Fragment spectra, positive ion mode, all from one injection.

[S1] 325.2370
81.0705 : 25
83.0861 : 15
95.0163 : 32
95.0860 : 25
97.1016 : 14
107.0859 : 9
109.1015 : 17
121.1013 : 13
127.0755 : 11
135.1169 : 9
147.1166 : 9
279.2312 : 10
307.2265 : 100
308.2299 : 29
Ion C19H33O4+, likely [M+H]+ of C19H32O4; structure open. Confidence 0.73. Retention time: 5.1 min.
Fragment ions: m/z 81.0705 C6H9+; m/z 83.0861 C6H11+; m/z 95.0860 C7H11+; m/z 97.1016 C7H13+; m/z 107.0859 C8H11+; m/z 109.1015 C8H13+; m/z 127.0755 C7H11O2+; m/z 135.1169 C10H15+; m/z 147.1166 C11H15+; m/z 307.2265 C19H31O3+

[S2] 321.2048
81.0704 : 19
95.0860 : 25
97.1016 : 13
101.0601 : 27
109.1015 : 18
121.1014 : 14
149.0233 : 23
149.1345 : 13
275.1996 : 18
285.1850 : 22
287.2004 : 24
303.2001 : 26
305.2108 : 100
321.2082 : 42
Best ion formula, uncertain: C19H29O4+. Retention time: 5.1 min.

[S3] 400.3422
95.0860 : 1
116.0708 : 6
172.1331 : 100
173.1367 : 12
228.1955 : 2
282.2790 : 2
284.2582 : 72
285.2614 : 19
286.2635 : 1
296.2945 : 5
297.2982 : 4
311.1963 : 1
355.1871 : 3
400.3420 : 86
Ranked ion formulas (unconfirmed): C23H46NO4+ 0.89. If C23H46NO4+: assigned ions: 296.2945 C19H38NO+, 284.2582 C17H34NO2+, 172.1331 C9H18NO2+, 116.0708 C5H10NO2+. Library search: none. Retention time: 5.1 min.

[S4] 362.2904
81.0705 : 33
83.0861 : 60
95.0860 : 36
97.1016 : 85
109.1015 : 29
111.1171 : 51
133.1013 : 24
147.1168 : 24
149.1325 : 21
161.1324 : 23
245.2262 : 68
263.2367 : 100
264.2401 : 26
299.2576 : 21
Best ion formula, uncertain: C19H40NO5+. Confidence 0.80. Retention time: 5.1 min.
Fragment ions: m/z 81.0705 C6H9+; m/z 83.0861 C6H11+; m/z 95.0860 C7H11+; m/z 97.1016 C7H13+; m/z 109.1015 C8H13+; m/z 111.1171 C8H15+; m/z 133.1013 C10H13+; m/z 147.1168 C11H15+; m/z 149.1325 C11H17+; m/z 161.1324 C12H17+; m/z 245.2262 C18H29+; m/z 263.2367 C18H31O+; m/z 299.2576 C18H35O3+

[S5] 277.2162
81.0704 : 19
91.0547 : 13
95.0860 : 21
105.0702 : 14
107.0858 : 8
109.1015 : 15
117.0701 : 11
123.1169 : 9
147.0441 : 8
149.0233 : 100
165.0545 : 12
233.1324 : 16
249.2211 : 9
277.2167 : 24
Ion formula C18H29O2+; adduct and structure open. This scan alone may not settle the call. Retention time: 5.2 min.

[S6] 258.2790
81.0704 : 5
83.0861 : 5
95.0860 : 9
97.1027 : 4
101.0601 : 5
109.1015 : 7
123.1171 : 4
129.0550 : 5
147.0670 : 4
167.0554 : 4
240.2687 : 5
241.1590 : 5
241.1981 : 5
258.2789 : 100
Best ion formula, uncertain: C16H36NO+. Retention time: 5.2 min.

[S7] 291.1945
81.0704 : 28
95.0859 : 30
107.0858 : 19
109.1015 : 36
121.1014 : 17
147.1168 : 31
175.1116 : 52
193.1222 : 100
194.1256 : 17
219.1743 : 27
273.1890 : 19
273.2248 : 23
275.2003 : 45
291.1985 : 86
Ranked ion formulas (unconfirmed): C18H27O3+ 0.77. If C18H27O3+: assigned ions: 219.1743 C15H23O+, 193.1222 C12H17O2+, 175.1116 C12H15O+, 147.1168 C11H15+, 109.1015 C8H13+, 107.0858 C8H11+, 95.0859 C7H11+, 81.0704 C6H9+. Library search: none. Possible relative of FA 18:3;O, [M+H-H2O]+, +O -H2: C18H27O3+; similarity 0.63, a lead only. Retention time: 5.2 min.

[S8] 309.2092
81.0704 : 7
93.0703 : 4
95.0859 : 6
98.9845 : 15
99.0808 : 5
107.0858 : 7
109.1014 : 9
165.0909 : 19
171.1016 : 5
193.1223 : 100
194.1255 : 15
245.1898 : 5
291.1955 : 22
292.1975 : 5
Ion formula C15H33O4S+; adduct and structure open. Another ion of the same compound would help confirm this. Some main peaks are unassigned, so the spectrum may be mixed. Retention time: 5.2 min.

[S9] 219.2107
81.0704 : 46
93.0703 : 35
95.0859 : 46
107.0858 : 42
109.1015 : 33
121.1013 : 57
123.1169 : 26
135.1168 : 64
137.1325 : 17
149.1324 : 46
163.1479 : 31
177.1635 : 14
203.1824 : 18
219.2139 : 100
Precursor loses C3H6 to 177.1635, C4H8 to 163.1479. Ranked ion formulas (unconfirmed): C16H27+ 0.90. If C16H27+: fragment formulas: 177.1635 C13H21+, 163.1479 C12H19+, 149.1324 C11H17+, 137.1325 C10H17+, 135.1168 C10H15+, 123.1169 C9H15+, 109.1015 C8H13+, 107.0858 C8H11+, 95.0859 C7H11+, 93.0703 C7H9+, 81.0704 C6H9+. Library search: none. Retention time: 5.2 min.

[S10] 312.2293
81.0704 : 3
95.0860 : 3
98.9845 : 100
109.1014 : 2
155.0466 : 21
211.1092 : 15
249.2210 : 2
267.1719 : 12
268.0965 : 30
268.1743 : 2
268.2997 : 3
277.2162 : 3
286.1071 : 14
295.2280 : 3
Ion C14H35NO4P+, likely [M+NH4]+ of C14H31O4P; structure open. Confidence 0.70. Retention time: 5.2 min.
Fragment ions: m/z 98.9845 H4O4P+; m/z 155.0466 C4H12O4P+; m/z 211.1092 C8H20O4P+; m/z 267.1719 C12H28O4P+

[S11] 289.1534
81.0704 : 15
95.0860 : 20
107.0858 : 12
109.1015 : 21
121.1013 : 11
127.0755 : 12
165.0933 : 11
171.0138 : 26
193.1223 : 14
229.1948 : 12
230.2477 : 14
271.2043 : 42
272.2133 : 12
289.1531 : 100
By mass alone: 109.1015 C8H13+, 107.0858 C8H11+, 95.0860 C7H11+, 81.0704 C6H9+. Formula: undetermined. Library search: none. Retention time: 5.2 min.

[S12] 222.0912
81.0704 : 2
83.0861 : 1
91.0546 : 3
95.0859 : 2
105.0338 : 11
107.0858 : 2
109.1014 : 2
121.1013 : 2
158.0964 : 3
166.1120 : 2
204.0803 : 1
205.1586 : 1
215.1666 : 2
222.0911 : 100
Ion formula C15H12NO+; adduct and structure open. Retention time: 5.2 min.

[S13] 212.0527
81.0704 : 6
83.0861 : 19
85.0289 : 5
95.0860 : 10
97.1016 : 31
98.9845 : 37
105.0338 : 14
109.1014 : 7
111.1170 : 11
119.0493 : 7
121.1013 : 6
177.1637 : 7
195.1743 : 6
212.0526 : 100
By mass alone: 85.0289 C4H5O2+. Formula: undetermined. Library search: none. Retention time: 5.2 min.

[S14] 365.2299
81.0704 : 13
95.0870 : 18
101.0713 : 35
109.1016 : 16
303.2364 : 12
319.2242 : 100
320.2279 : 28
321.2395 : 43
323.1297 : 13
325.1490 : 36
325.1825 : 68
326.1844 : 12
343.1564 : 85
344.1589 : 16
Precursor loses CH2O2 to 319.2242. By mass alone: 109.1016 C8H13+, 101.0713 C4H9N2O+, 81.0704 C6H9+. Formula: undetermined. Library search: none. Retention time: 5.2 min.

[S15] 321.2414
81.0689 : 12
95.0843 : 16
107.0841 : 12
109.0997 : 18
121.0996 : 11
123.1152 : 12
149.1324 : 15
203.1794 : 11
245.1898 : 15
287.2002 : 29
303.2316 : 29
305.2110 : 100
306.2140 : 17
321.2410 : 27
Best ion formula, uncertain: C20H33O3+. This scan alone may not settle the call. Confidence 0.84. Retention time: 5.2 min.
Fragment ions: m/z 149.1324 C11H17+; m/z 203.1794 C15H23+; m/z 245.1898 C17H25O+; m/z 287.2002 C19H27O2+; m/z 303.2316 C20H31O2+; m/z 305.2110 C19H29O3+; m/z 321.2410 C20H33O3+ (precursor)

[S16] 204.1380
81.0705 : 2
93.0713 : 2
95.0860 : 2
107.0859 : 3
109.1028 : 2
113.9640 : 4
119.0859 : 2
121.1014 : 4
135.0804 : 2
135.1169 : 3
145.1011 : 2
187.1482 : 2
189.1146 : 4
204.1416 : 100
By mass alone: 145.1011 C11H13+, 135.1169 C10H15+, 119.0859 C9H11+, 107.0859 C8H11+, 95.0860 C7H11+, 81.0705 C6H9+. Formula: undetermined. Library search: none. Retention time: 5.2 min.

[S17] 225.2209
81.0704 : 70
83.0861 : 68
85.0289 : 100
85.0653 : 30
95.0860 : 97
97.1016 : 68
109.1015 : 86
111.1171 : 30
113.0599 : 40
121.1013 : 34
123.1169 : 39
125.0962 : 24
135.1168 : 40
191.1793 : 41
Ion formula C15H29O+; adduct and structure open. Confidence 0.99. Retention time: 5.2 min.
Fragment ions: m/z 81.0704 C6H9+; m/z 83.0861 C6H11+; m/z 85.0653 C5H9O+; m/z 95.0860 C7H11+; m/z 97.1016 C7H13+; m/z 109.1015 C8H13+; m/z 111.1171 C8H15+; m/z 123.1169 C9H15+; m/z 125.0962 C8H13O+; m/z 191.1793 C14H23+

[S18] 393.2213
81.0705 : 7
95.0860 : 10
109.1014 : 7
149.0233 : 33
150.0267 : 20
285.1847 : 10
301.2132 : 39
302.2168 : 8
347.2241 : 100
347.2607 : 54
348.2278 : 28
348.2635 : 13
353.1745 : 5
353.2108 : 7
By mass alone: 109.1014 C8H13+, 95.0860 C7H11+, 81.0705 C6H9+. Formula: undetermined. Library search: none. Retention time: 5.3 min.

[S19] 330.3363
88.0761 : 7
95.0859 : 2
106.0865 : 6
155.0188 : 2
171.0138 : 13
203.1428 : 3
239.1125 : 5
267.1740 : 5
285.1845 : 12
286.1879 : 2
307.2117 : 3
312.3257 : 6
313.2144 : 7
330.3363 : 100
Best ion formula, uncertain: C20H44NO2+. Retention time: 5.3 min.

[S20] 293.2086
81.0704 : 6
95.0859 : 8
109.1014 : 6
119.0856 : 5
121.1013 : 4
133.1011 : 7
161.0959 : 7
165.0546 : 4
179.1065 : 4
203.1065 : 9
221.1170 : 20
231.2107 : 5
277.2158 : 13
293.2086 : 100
Ion formula C16H30NaO3+; adduct and structure open. Another ion of the same compound would help confirm this. Retention time: 5.3 min.

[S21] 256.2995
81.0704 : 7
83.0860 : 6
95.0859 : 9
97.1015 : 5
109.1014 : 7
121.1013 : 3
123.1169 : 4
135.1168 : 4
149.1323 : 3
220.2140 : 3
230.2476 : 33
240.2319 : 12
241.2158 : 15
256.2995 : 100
Ion formula C17H38N+; adduct and structure open. This scan alone may not settle the call. Retention time: 5.3 min.

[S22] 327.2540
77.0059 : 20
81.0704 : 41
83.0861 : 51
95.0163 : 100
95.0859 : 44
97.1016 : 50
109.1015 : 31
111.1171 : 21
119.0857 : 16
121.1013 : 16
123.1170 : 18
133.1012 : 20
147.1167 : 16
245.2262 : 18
Ion formula C19H35O4+; adduct and structure open. This scan alone may not settle the call. Confidence 0.95. Retention time: 5.3 min.
Fragment ions: m/z 81.0704 C6H9+; m/z 83.0861 C6H11+; m/z 95.0859 C7H11+; m/z 97.1016 C7H13+; m/z 109.1015 C8H13+; m/z 111.1171 C8H15+; m/z 119.0857 C9H11+; m/z 123.1170 C9H15+; m/z 133.1012 C10H13+; m/z 147.1167 C11H15+; m/z 245.2262 C18H29+

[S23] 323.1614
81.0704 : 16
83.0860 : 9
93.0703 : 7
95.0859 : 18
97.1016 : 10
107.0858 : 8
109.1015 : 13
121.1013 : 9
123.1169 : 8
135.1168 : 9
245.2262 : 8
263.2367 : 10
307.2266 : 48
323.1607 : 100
By mass alone: 135.1168 C10H15+, 123.1169 C9H15+, 109.1015 C8H13+, 107.0858 C8H11+, 97.1016 C7H13+, 95.0859 C7H11+, 93.0703 C7H9+, 83.0860 C6H11+, 81.0704 C6H9+. Formula: undetermined. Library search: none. Retention time: 5.3 min.

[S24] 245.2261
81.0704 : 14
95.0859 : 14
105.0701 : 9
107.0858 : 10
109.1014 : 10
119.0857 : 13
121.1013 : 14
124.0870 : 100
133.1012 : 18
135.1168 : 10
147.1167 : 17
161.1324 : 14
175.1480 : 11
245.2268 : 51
Ion formula C18H29+; adduct and structure open. Confidence 1.00. Retention time: 5.3 min.
Fragment ions: m/z 81.0704 C6H9+; m/z 95.0859 C7H11+; m/z 105.0701 C8H9+; m/z 107.0858 C8H11+; m/z 109.1014 C8H13+; m/z 119.0857 C9H11+; m/z 133.1012 C10H13+; m/z 135.1168 C10H15+; m/z 147.1167 C11H15+; m/z 161.1324 C12H17+; m/z 175.1480 C13H19+; m/z 245.2268 C18H29+ (precursor)
Chance of each structure for C18H30O [M+H-H2O]+: octadeca-7,9,12,15-tetraen-6-ol, CCC=CCC=CCC=CC=CC(O)CCCCC, p=5%; other, p=95%

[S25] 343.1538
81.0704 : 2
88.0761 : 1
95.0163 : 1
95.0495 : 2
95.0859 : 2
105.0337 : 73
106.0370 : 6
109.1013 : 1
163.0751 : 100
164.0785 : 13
[M+H]+ of C20H22O5; best candidate, uncertain: Di(propylene glycol) dibenzoate, CC(COCC(C)OC(=O)c1ccccc1)OC(=O)c1ccccc1. Likely class: Benzene and substituted derivatives. Confidence 0.61. Retention time: 5.3 min.
Fragment ions: m/z 105.0337 C7H5O+; m/z 163.0751 C10H11O2+
Chance of each structure for C20H22O5 [M+H]+: Di(propylene glycol) dibenzoate, CC(COCC(C)OC(=O)c1ccccc1)OC(=O)c1ccccc1, p=61%; 2-(2-benzoyloxypropoxy)propyl benzoate, CC(COC(=O)c1ccccc1)OCC(C)OC(=O)c1ccccc1, p=11%; 3-(3-benzoyloxypropoxy)propyl benzoate, O=C(OCCCOCCCOC(=O)c1ccccc1)c1ccccc1, p=10%; 2-(1-benzoyloxypropan-2-yloxy)propyl benzoate, CC(COC(=O)c1ccccc1)OC(C)COC(=O)c1ccccc1, p=9%; other, p=9%

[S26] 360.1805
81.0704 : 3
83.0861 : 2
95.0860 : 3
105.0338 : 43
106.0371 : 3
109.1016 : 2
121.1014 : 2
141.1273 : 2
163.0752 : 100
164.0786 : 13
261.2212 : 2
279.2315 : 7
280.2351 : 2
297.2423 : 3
[M+NH4]+ of C20H22O5; best candidate, uncertain: Di(propylene glycol) dibenzoate, CC(COCC(C)OC(=O)c1ccccc1)OC(=O)c1ccccc1. Likely class: Benzene and substituted derivatives. Confidence 0.62. Retention time: 5.4 min.
Fragment ions: m/z 105.0338 C7H5O+; m/z 163.0752 C10H11O2+
Chance of each structure for C20H22O5 [M+NH4]+: Di(propylene glycol) dibenzoate, CC(COCC(C)OC(=O)c1ccccc1)OC(=O)c1ccccc1, p=62%; 2-(2-benzoyloxypropoxy)propyl benzoate, CC(COC(=O)c1ccccc1)OCC(C)OC(=O)c1ccccc1, p=14%; 2-(1-benzoyloxypropan-2-yloxy)propyl benzoate, CC(COC(=O)c1ccccc1)OC(C)COC(=O)c1ccccc1, p=6%; 3-(3-benzoyloxypropoxy)propyl benzoate, O=C(OCCCOCCCOC(=O)c1ccccc1)c1ccccc1, p=4%; other, p=14%

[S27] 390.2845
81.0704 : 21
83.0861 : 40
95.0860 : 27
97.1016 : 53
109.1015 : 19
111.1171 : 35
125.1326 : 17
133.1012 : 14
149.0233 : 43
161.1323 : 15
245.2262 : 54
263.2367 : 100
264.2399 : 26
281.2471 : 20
Best ion formula, uncertain: C20H40NO6+. This spectrum alone may not be enough to confirm it. Confidence 0.55. Retention time: 5.4 min.
Fragment ions: m/z 81.0704 C6H9+; m/z 83.0861 C6H11+; m/z 95.0860 C7H11+; m/z 97.1016 C7H13+; m/z 109.1015 C8H13+; m/z 111.1171 C8H15+; m/z 125.1326 C9H17+; m/z 133.1012 C10H13+; m/z 149.0233 C8H5O3+; m/z 161.1323 C12H17+; m/z 245.2262 C18H29+; m/z 263.2367 C18H31O+; m/z 281.2471 C18H33O2+

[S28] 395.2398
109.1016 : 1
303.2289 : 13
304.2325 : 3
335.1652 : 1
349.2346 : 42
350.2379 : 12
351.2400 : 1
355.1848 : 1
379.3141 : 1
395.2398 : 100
Best ion formula, uncertain: C20H36NaO6+. Confidence 0.67. Retention time: 5.4 min.
Fragment ions: m/z 303.2289 C18H32NaO2+; m/z 349.2346 C19H34NaO4+; m/z 395.2398 C20H36NaO6+ (precursor)

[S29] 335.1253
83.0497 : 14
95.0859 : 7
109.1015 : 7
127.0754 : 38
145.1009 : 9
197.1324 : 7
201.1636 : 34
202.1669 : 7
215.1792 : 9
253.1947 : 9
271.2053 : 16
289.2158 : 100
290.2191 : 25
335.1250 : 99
Ion formula C19H20NaO4+; adduct and structure open. Another ion of the same compound would help confirm this. Some main peaks are unassigned, so the spectrum may be mixed. Retention time: 5.4 min.

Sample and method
MS platform: Orbitrap (Q-Exactive)
Preparation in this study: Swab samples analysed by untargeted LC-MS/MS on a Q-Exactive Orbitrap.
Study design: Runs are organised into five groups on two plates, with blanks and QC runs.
This injection: run type: pooled QC
MassIVE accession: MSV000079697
